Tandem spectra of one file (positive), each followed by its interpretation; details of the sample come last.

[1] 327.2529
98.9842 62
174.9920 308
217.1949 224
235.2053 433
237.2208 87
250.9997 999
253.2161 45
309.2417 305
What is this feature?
Tentative composition C19H35O4+. Much of the strong signal is not assigned to this ion. RT 20.8 min.

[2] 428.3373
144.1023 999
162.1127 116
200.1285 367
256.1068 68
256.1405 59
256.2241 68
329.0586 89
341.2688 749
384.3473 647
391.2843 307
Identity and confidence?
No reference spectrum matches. Candidate ion formulas, none certain: C24H46NO5+ 0.87. Under C24H46NO5+: peaks explained: 384.3473 C23H46NO3+, 341.2688 C20H37O4+, 200.1285 C10H18NO3+, 162.1127 C7H16NO3+, 144.1023 C7H14NO2+. Mass differences fit CO2 to 384.3473. RT 21.3 min.

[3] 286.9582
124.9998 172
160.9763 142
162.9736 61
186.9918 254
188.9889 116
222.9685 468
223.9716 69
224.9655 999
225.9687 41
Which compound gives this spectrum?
Tentative composition C6H13Cl3O4P+. What was isolated is the M+2 isotope of that ion. RT 21.2 min.

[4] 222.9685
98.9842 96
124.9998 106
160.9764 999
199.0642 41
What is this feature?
Tentative composition C4H10Cl2O4P+. Likely class: Organic phosphoric acids and derivatives. May be an in-source fragment. RT 21.0 min.

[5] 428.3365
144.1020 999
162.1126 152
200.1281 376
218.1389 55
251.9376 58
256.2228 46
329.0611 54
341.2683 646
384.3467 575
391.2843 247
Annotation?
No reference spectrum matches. Candidate ion formulas, none certain: C24H46NO5+ 0.55. Under C24H46NO5+: fragments: 384.3467 C23H46NO3+, 341.2683 C20H37O4+, 218.1389 C10H20NO4+, 200.1281 C10H18NO3+, 162.1126 C7H16NO3+. Mass differences fit CO2 to 384.3467. RT 21.4 min.

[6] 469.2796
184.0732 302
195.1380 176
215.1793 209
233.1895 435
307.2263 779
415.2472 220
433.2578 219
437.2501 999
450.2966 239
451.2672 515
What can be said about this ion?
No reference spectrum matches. No formula scored well. Mass differences fit 2 H2O to 433.2578, 3 H2O to 415.2472, C6H10O5 to 307.2263. RT 19.6 min.

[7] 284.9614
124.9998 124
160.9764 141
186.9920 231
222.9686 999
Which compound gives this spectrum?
Tentatively Tris(2-chloroethyl) phosphate, O=P(OCCCl)(OCCCl)OCCCl (C6H12Cl3O4P, [M+H]+). RT 20.9 min.
Possible structures for C6H12Cl3O4P [M+H]+ (probability): 0.58 Tris(2-chloroethyl) phosphate, O=P(OCCCl)(OCCCl)OCCCl; 0.42 something else

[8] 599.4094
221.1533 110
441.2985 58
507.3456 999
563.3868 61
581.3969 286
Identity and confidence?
Tentative composition C40H55O4+. RT 20.6 min.
Fragment ions: 563.3868: C40H51O2+ (loss of 2 H2O); 507.3456: C33H47O4+ (loss of C7H8); 221.1533: C14H21O2+

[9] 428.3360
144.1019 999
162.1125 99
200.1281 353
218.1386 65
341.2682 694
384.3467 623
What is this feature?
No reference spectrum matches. Candidate ion formulas, none certain: C24H46NO5+ 0.43. Mass differences fit CO2 to 384.3467. RT 22.1 min.

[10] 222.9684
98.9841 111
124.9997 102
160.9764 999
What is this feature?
Tentative composition C4H10Cl2O4P+. Likely class: Organic phosphoric acids and derivatives. May be an in-source fragment. RT 19.7 min.

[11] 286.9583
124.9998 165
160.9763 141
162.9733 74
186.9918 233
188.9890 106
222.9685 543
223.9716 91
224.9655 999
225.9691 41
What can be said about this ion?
Tentative composition C6H13Cl3O4P+. What was isolated is the M+2 isotope of that ion. RT 20.3 min.

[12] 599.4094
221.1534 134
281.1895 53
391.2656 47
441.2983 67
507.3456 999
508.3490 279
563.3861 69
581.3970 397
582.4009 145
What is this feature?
Tentative composition C40H55O4+. RT 20.7 min.
Fragment ions: 507.3456: C33H47O4+ (loss of C7H8); 281.1895: C20H25O+; 221.1534: C14H21O2+

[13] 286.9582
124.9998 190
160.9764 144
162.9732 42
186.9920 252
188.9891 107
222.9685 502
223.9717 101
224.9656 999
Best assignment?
Tentative composition C6H13Cl3O4P+. What was isolated is the M+2 isotope of that ion. RT 20.4 min.

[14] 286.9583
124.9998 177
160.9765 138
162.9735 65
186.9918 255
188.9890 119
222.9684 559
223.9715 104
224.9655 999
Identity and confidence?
Composition C6H13Cl3O4P+; not identified further. What was isolated is the M+2 isotope of that ion. RT 20.9 min.

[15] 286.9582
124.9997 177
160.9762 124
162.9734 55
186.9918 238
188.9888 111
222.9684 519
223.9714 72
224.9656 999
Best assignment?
Tentative composition C6H13Cl3O4P+. What was isolated is the M+2 isotope of that ion. RT 21.6 min.

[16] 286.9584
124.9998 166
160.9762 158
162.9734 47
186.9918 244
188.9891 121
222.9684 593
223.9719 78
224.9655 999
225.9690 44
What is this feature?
Composition C6H13Cl3O4P+; not identified further. What was isolated is the M+2 isotope of that ion. RT 21.7 min.

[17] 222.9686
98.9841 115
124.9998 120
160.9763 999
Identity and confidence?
Tentative composition C4H10Cl2O4P+. Likely class: Organic phosphoric acids and derivatives. May be an in-source fragment. RT 20.9 min.

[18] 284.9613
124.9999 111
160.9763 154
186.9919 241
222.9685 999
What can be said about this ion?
Tentatively Tris(2-chloroethyl) phosphate, O=P(OCCCl)(OCCCl)OCCCl (C6H12Cl3O4P, [M+H]+). RT 21.7 min.
Possible structures for C6H12Cl3O4P [M+H]+ (probability): 0.59 Tris(2-chloroethyl) phosphate, O=P(OCCCl)(OCCCl)OCCCl; 0.41 something else

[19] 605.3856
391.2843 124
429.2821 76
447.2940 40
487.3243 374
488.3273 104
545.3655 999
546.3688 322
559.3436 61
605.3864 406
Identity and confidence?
Tentative composition C29H58NaO11+. RT 19.3 min.
Fragment ions: 605.3864: C29H58NaO11+ (precursor); 559.3436: C27H52NaO10+ (loss of C2H6O); 545.3655: C27H54NaO9+ (loss of C2H4O2); 487.3243: C24H48NaO8+; 429.2821: C21H42NaO7+
Possible structures for C29H58O11 [M+Na]+ (probability): 0.14 CC(=O)OC(C)COC(C)COC(C)COC(C)COC(C)COC(C)COC(C)COC(C)COC(C)CO (in silico); 0.86 something else

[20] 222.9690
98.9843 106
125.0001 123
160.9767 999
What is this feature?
Composition C4H10Cl2O4P+; not identified further. May be an in-source fragment. RT 21.3 min.

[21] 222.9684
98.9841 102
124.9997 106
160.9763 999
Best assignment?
Tentative composition C4H10Cl2O4P+. Likely class: Organic phosphoric acids and derivatives. May be an in-source fragment. RT 19.7 min.

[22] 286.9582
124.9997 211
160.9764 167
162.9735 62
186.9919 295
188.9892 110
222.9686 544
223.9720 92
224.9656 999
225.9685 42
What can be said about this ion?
Tentative composition C6H13Cl3O4P+. What was isolated is the M+2 isotope of that ion. RT 19.8 min.

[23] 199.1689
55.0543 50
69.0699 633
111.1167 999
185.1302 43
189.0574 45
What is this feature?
Ion C12H23O2+, likely [M+H]+ of C12H22O2; structure open. This scan alone may not settle the call. RT 19.7 min.
Fragment ions: 111.1167: C8H15+ (loss of C4H8O2); 69.0699: C5H9+; 55.0543: C4H7+
Possible structures for C12H22O2 [M+H]+ (probability): 0.12 1-Octen-3-yl butyrate, C=CC(CCCCC)OC(=O)CCC; 0.88 something else

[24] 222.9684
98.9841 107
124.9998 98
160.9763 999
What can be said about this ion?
Tentative composition C4H10Cl2O4P+. Likely class: Organic phosphoric acids and derivatives. May be an in-source fragment. RT 21.2 min.

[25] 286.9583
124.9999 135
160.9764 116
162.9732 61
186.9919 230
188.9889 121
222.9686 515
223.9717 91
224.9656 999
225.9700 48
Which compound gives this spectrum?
Tentative composition C6H13Cl3O4P+. What was isolated is the M+2 isotope of that ion. RT 21.8 min.

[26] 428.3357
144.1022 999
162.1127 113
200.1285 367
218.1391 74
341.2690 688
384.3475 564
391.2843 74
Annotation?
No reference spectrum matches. No formula scored well. RT 21.9 min.

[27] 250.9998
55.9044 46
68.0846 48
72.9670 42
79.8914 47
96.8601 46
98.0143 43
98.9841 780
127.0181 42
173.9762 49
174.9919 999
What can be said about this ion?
Likely inorganic or metal-containing ion. RT 20.8 min.

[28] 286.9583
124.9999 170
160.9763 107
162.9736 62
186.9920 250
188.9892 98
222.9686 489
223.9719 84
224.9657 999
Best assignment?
Composition C6H13Cl3O4P+; not identified further. What was isolated is the M+2 isotope of that ion. RT 19.2 min.

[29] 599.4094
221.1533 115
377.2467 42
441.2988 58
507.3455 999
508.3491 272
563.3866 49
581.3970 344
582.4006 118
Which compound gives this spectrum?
Tentative composition C40H55O4+. RT 20.6 min.
Fragment ions: 507.3455: C33H47O4+ (loss of C7H8); 441.2988: C28H41O4+; 377.2467: C26H33O2+; 221.1533: C14H21O2+

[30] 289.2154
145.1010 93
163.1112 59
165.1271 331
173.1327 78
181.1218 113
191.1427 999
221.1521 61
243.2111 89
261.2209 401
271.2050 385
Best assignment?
Tentative composition C19H29O2+. RT 20.1 min.
Fragment ions: 271.2050: C19H27O+ (loss of H2O); 261.2209: C18H29O+ (loss of CO); 243.2111: C18H27+ (loss of CH2O2); 191.1427: C13H19O+ (loss of C6H10O); 181.1218: C11H17O2+; 173.1327: C13H17+; 165.1271: C11H17O+; 163.1112: C11H15O+; 145.1010: C11H13+

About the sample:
Organism or sample type: Cladophora sp.
Mass spectrometer: LTQ Orbitrap
Extract: ethyl acetate
Material: seaweed tissue extract
Dataset: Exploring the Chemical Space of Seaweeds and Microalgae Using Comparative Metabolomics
